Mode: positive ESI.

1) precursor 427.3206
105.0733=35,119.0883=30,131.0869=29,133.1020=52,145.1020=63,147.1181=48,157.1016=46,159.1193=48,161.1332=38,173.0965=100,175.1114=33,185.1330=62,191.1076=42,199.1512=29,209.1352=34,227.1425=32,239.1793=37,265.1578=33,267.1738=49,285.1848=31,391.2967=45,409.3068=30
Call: The ion is C28H43O3+. Likely class: Steroids and steroid derivatives. This scan alone may not settle the call. (p = 0.94). tR 407 s.
Peaks: 131.0869: C10H11+ | 133.1020: C10H13+ | 145.1020: C11H13+ | 147.1181: C11H15+ | 157.1016: C12H13+ | 161.1332: C12H17+ | 173.0965: C12H13O+ | 175.1114: C12H15O+ | 185.1330: C14H17+ | 191.1076: C12H15O2+ | 227.1425: C16H19O+ | 239.1793: C18H23+ (loss of C10H20O3) | 267.1738: C19H23O+ (loss of C9H20O2) | 285.1848: C19H25O2+ (loss of C9H18O)

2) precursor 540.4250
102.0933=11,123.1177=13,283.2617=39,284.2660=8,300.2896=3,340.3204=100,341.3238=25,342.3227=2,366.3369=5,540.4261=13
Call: Likely formula C31H57NO6 ([M+H]+, ion C31H58NO6+). Likely class: Fatty Acyls. (p = 0.81). tR 409 s.
Ranked candidates for C31H57NO6 [M+H]+: CCCCCCCCCCCCCCCC(=O)OCCN1C(C)(C)CC(OC(=O)CCC(=O)O)CC1(C)C (in silico) (0.23) | something else (0.77)
Peaks: 123.1177: C9H15+ | 340.3204: C21H42NO2+ | 366.3369: C23H44NO2+ (loss of C8H14O4) | 540.4261: C31H58NO6+ (precursor)

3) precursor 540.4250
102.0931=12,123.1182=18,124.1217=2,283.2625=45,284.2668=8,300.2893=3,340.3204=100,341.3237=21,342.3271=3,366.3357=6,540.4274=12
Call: Likely formula C31H57NO6 ([M+H]+, ion C31H58NO6+). Likely class: Fatty Acyls. (p = 0.81). tR 410 s.
Ranked candidates for C31H57NO6 [M+H]+: CCCCCCCCCCCCCCCC(=O)OCCN1C(C)(C)CC(OC(=O)CCC(=O)O)CC1(C)C (in silico) (0.23) | something else (0.77)
Peaks: 123.1182: C9H15+ | 283.2625: C18H35O2+ | 340.3204: C21H42NO2+ | 366.3357: C23H44NO2+ (loss of C8H14O4) | 540.4274: C31H58NO6+ (precursor)

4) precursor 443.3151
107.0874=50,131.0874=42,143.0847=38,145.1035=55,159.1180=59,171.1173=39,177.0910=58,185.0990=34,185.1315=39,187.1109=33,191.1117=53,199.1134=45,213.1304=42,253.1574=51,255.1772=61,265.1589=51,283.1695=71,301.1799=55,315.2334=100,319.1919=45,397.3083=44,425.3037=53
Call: Best ion formula, uncertain: C28H43O4+. This scan alone may not settle the call. tR 410 s.

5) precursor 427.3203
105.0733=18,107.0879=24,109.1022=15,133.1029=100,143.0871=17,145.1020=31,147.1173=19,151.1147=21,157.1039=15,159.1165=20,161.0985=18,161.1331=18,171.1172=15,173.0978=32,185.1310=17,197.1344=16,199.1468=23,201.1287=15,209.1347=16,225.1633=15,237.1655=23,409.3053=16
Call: The ion is C28H43O3+. Likely class: Steroids and steroid derivatives. (p = 0.96). tR 413 s.
Ranked candidates for C28H42O3 [M+H]+: C=C(C=CC(C)C1CCC2C1(C)CCC1C23C=CC2(CC(O)CCC12C)OO3)C(C)C (0.11) | something else (0.89)
Peaks: 109.1022: C8H13+ | 143.0871: C11H11+ | 145.1020: C11H13+ | 147.1173: C11H15+ | 159.1165: C12H15+ | 161.1331: C12H17+ | 171.1172: C13H15+ | 173.0978: C12H13O+ | 197.1344: C15H17+ | 201.1287: C14H17O+ | 209.1347: C16H17+ | 225.1633: C17H21+ | 237.1655: C18H21+ (loss of C10H22O3)

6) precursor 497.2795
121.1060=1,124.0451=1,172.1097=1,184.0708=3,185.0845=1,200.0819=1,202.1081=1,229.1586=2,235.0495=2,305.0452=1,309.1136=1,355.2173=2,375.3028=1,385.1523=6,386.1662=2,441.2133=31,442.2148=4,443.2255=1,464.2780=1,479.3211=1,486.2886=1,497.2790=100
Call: Best ion formula, uncertain: C24H41N4O5S+. This scan alone may not settle the call. tR 418 s.

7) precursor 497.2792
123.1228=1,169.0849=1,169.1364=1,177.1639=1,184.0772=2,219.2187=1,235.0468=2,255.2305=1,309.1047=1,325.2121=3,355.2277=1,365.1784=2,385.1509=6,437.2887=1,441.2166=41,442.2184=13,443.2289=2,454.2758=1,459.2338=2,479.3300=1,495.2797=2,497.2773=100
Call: Tentatively Cc1c(C)c(S(=O)(=O)NC(N)=NCCCC(N)C(=O)OC(C)(C)C)c(C)c2c1OC(C)(C)CC2 (C24H40N4O5S, [M+H]+). This scan alone may not settle the call. (p = 0.54). tR 420 s.
Ranked candidates for C24H40N4O5S [M+H]+: Cc1c(C)c(S(=O)(=O)NC(N)=NCCCC(N)C(=O)OC(C)(C)C)c(C)c2c1OC(C)(C)CC2 (0.54) | something else (0.46)
Peaks: 184.0772: C12H10NO+ | 235.0468: C9H7N4O4+ | 325.2121: C17H29N2O4+ (loss of C7H12N2OS) | 441.2166: C20H33N4O5S+ (loss of C4H8) | 497.2773: C24H41N4O5S+ (precursor)

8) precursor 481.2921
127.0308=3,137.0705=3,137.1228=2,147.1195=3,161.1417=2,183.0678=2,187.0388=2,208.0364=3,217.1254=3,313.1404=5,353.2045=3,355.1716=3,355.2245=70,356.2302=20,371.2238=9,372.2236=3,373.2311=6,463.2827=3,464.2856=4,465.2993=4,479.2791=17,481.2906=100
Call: Likely formula C28H42O5 ([M+Na]+, ion C28H42NaO5+). This scan alone may not settle the call. (p = 0.78). tR 425 s.
Ranked candidates for C28H42O5 [M+Na]+: Chaxine B, CC(C)C(C)C=CC(C)C1CCC2C(=CC(=O)OC3(C)CCC(O)CC3=O)C(=O)CCC21C (0.30) | CC(C)C(C)C=CC(C)C1CCC2C(=CC(=O)OC3CCC(C)(O)C(=O)C3)C(=O)CCC21C (0.03) | something else (0.67)
Peaks: 313.1404: C17H22NaO4+ (loss of C11H20O) | 355.2245: C21H32NaO3+ (loss of C7H10O2) | 371.2238: C23H31O4+ (loss of C5H11NaO) | 463.2827: C28H40NaO4+ (loss of H2O) | 481.2906: C28H42NaO5+ (precursor)

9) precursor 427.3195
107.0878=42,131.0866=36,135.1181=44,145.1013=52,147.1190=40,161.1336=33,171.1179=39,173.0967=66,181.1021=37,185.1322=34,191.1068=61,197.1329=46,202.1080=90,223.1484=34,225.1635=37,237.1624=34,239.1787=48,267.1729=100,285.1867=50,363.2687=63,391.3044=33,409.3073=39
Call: The ion is C28H43O3+. Likely class: Steroids and steroid derivatives. (p = 0.99). tR 425 s.
Peaks: 131.0866: C10H11+ | 135.1181: C10H15+ | 145.1013: C11H13+ | 161.1336: C12H17+ | 171.1179: C13H15+ | 173.0967: C12H13O+ | 181.1021: C14H13+ | 185.1322: C14H17+ | 191.1068: C12H15O2+ | 197.1329: C15H17+ | 223.1484: C17H19+ | 225.1635: C17H21+ | 239.1787: C18H23+ (loss of C10H20O3) | 285.1867: C19H25O2+ (loss of C9H18O) | 363.2687: C26H35O+ (loss of C2H8O2)

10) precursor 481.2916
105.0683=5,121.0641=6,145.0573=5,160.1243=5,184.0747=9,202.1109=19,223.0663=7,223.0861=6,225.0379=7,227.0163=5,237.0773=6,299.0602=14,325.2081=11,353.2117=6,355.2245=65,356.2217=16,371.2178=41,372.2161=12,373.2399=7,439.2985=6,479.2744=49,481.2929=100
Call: Best ion formula, uncertain: C28H42NaO5+. This scan alone may not settle the call. tR 426 s.

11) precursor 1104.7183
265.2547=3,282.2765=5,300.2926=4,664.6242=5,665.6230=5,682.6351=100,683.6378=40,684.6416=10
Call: Tentatively MIPC-D (C24), CCCCCCCCCCCCCCCCCCCCCC(O)C(O)C(=O)NC(COP(=O)(O)OC1C(O)C(O)C(O)C(O)C1OC1OC(CO)C(O)C(O)C1O)C(O)C(O)CCCCCCCCCCCCCC or a related isomer (C54H106NO19P, [M+H]+). (p = 0.52). tR 429 s.
Ranked candidates for C54H106NO19P [M+H]+: MIPC-D (C24), CCCCCCCCCCCCCCCCCCCCCC(O)C(O)C(=O)NC(COP(=O)(O)OC1C(O)C(O)C(O)C(O)C1OC1OC(CO)C(O)C(O)C1O)C(O)C(O)CCCCCCCCCCCCCC (0.17) | something else (0.83)
Peaks: 664.6242: C42H82NO4+ | 682.6351: C42H84NO5+

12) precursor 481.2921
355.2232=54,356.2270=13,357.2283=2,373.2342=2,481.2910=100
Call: Likely formula C28H42O5 ([M+Na]+, ion C28H42NaO5+). (p = 0.79). tR 436 s.
Ranked candidates for C28H42O5 [M+Na]+: Chaxine B, CC(C)C(C)C=CC(C)C1CCC2C(=CC(=O)OC3(C)CCC(O)CC3=O)C(=O)CCC21C (0.30) | CC(C)C(C)C=CC(C)C1CCC2C(=CC(=O)OC3CCC(C)(O)C(=O)C3)C(=O)CCC21C (0.03) | something else (0.67)
Peaks: 355.2232: C21H32NaO3+ (loss of C7H10O2) | 373.2342: C21H34NaO4+ (loss of C7H8O) | 481.2910: C28H42NaO5+ (precursor)

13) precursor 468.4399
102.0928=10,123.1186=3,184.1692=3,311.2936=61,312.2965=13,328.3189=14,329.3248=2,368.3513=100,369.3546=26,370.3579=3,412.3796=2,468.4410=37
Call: Tentatively CCCCCCCCCCCCCCCCCC(=O)OCCN1C(C)(C)CC(O)CC1(C)C or a related isomer (C29H57NO3, [M+H]+). Likely class: Fatty Acyls. (p = 0.63). tR 438 s.
Ranked candidates for C29H57NO3 [M+H]+: CCCCCCCCCCCCCCCCCC(=O)OCCN1C(C)(C)CC(O)CC1(C)C (0.63) | something else (0.37)
Peaks: 102.0928: C5H12NO+ | 311.2936: C20H39O2+ (loss of C9H19NO) | 368.3513: C23H46NO2+ (loss of C6H12O) | 468.4410: C29H58NO3+ (precursor)

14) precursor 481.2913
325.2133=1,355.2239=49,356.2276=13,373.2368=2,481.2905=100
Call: Likely formula C28H42O5 ([M+Na]+, ion C28H42NaO5+). This scan alone may not settle the call. (p = 0.74). tR 439 s.
Ranked candidates for C28H42O5 [M+Na]+: Chaxine B, CC(C)C(C)C=CC(C)C1CCC2C(=CC(=O)OC3(C)CCC(O)CC3=O)C(=O)CCC21C (0.29) | something else (0.71)
Peaks: 355.2239: C21H32NaO3+ (loss of C7H10O2) | 481.2905: C28H42NaO5+ (precursor)

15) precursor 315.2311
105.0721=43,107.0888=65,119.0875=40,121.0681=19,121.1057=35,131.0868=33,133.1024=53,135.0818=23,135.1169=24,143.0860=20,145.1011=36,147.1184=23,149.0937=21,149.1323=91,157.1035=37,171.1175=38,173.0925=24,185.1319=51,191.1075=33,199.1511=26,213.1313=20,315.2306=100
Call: The ion is C21H31O2+. tR 439 s.

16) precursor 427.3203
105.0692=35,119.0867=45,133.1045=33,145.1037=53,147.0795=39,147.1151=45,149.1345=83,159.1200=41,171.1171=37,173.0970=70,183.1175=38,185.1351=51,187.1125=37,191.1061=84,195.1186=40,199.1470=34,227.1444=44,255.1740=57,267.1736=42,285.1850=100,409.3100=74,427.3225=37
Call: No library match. No formula scored well. Precursor loses H2O to 409.3100. By mass alone: 171.1171 C13H15+, 119.0867 C9H11+. tR 443 s.

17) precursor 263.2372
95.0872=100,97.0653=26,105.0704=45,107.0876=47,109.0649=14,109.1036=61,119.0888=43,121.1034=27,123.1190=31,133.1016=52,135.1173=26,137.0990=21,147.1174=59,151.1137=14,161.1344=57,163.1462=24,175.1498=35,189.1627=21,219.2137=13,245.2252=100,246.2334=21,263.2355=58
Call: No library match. No formula scored well. By mass alone: 147.1174 C11H15+, 135.1173 C10H15+, 133.1016 C10H13+, 105.0704 C8H9+. tR 444 s.

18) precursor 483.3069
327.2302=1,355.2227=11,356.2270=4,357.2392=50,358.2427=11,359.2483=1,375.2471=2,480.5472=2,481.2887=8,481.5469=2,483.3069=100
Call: Likely formula C28H44O5 ([M+Na]+, ion C28H44NaO5+). This scan alone may not settle the call. (p = 0.81). tR 447 s.
Peaks: 357.2392: C21H34NaO3+ (loss of C7H10O2) | 483.3069: C28H44NaO5+ (precursor)

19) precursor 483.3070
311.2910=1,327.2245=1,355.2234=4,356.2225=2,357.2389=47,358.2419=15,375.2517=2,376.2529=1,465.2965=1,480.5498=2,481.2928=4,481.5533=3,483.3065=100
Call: Best ion formula, uncertain: C28H44NaO5+. (p = 0.66). tR 448 s.
Ranked candidates for C28H44O5 [M+Na]+: Chaxine D, CC(C)C(C)CCC(C)C1CCC2C(=CC(=O)OC3(C)CCC(O)CC3=O)C(=O)CCC21C (0.23) | something else (0.77)
Peaks: 355.2234: C21H32NaO3+ (loss of C7H12O2) | 357.2389: C21H34NaO3+ (loss of C7H10O2) | 375.2517: C21H36NaO4+ (loss of C7H8O) | 483.3065: C28H44NaO5+ (precursor)

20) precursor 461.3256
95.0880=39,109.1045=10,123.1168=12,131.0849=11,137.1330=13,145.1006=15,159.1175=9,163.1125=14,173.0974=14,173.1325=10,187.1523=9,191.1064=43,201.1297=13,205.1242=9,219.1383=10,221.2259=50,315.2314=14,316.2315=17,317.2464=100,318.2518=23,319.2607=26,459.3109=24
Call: Best ion formula, uncertain: C28H45O5+. This scan alone may not settle the call. tR 449 s.

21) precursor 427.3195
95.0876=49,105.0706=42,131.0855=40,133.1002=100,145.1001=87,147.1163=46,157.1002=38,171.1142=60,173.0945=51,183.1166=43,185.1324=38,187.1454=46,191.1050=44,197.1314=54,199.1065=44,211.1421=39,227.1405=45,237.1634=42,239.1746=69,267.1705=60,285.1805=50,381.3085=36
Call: Best ion formula, uncertain: C28H43O3+. This scan alone may not settle the call. Much of the strong signal is not assigned to this ion. tR 450 s.

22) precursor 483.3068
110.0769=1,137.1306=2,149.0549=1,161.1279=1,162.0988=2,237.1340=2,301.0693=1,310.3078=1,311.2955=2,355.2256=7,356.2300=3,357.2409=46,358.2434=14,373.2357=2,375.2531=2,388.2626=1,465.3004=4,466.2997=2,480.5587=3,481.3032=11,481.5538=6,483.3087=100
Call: Likely formula C28H44O5 ([M+Na]+, ion C28H44NaO5+). This scan alone may not settle the call. (p = 0.76). tR 450 s.
Peaks: 357.2409: C21H34NaO3+ (loss of C7H10O2) | 465.3004: C28H42NaO4+ (loss of H2O) | 483.3087: C28H44NaO5+ (precursor)

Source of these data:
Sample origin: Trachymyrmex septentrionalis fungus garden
Mass spectrometer: maXis
Study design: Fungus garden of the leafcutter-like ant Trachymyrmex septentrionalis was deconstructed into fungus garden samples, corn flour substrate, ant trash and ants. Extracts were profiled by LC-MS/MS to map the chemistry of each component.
Sample metadata: extract: dichloromethane:methanol 2:1; method: C18 reversed phase, ESI positive, maXis Q-TOF; material: fungus garden
Dataset: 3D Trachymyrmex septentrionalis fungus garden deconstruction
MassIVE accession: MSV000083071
